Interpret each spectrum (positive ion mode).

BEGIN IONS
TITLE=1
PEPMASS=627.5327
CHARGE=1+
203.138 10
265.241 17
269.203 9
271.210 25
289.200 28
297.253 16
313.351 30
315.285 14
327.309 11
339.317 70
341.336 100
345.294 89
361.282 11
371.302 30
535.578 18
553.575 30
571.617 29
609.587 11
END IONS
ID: Composition C41H71O4+; not identified further. A better scan would help confirm this. Much of the strong signal is not assigned to this ion. tR 4252 s.

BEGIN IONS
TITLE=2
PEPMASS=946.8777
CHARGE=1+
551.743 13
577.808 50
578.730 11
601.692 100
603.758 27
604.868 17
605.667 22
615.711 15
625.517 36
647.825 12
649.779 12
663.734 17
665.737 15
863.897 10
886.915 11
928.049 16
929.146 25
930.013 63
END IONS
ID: Tentative composition C60H116NO6+. tR 4273 s.

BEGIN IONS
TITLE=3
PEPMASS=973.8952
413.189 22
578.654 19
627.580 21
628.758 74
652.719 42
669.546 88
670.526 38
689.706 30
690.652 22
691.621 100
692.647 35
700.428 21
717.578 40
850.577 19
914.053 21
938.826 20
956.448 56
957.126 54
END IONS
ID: Tentative composition C62H118NO6+. What was isolated is the M+1 isotope of that ion. tR 4287 s.

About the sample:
Species: Papio anubis
MS platform: LTQ Orbitrap Velos (Thermo Scientific)
Study design: Study of how moderate maternal nutrient restriction causing intrauterine growth restriction affects fetal baboon cardiac tissue. Lipidomics of fetal heart tissue was done, with fetuses from control-fed or 70% diet-restricted mothers.
Material: fetal cardiac tissue
Study: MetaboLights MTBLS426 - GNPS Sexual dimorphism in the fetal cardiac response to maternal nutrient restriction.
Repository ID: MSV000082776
